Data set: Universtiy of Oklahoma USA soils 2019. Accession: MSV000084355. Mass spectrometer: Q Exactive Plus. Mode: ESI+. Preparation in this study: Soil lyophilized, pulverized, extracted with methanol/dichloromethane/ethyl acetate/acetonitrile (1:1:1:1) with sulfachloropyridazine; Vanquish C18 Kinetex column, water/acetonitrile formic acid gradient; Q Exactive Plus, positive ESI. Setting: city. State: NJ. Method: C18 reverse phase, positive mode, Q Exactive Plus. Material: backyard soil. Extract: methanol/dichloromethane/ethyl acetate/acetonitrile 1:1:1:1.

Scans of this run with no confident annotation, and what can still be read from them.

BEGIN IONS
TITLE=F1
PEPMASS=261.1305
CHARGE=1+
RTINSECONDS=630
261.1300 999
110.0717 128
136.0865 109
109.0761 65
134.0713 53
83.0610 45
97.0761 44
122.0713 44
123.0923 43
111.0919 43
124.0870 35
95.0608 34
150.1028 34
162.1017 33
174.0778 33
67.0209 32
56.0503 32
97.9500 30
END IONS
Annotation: Small ions: 150.1028 C8H12N3+, 136.0865 C7H10N3+, 134.0713 C7H8N3+, 124.0870 C6H10N3+, 122.0713 C6H8N3+, 111.0919 C6H11N2+, 109.0761 C6H9N2+, 97.0761 C5H9N2+, 56.0503 C3H6N+. Candidate ion formulas, none certain: C8H17N6O4+ (score 0.12, explains 75%). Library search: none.

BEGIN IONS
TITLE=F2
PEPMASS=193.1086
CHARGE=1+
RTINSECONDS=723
193.1081 999 precursor
150.0855 969
151.0973 617 C7H11N4+ loss of C2H2O
111.0919 523 C6H11N2+ loss of C3H2N2O
60.0563 486
59.0611 465 C2H7N2+ loss of C7H6N2O
109.0762 446 C6H9N2+ loss of C3H4N2O
110.0716 440 C5H8N3+ loss of C4H5NO
150.1027 372 C8H12N3+ loss of HNCO
149.0823 364 C7H9N4+ loss of C2H4O
152.1012 340
85.0765 253 C4H9N2+ loss of C5H4N2O
125.0822 220 C5H9N4+ loss of C4H4O
126.0858 202
165.1133 198 C8H13N4+ loss of CO
134.0797 185
97.0764 175 C5H9N2+ loss of C4H4N2O
152.1183 159
END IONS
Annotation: Tentative composition C9H13N4O+. A better scan would help confirm this.

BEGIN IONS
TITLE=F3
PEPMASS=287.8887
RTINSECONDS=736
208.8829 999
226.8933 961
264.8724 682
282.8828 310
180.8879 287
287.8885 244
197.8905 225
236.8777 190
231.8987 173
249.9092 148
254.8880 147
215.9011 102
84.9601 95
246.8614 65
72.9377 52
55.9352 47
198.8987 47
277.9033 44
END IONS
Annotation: Reads as inorganic or metal-containing ion.
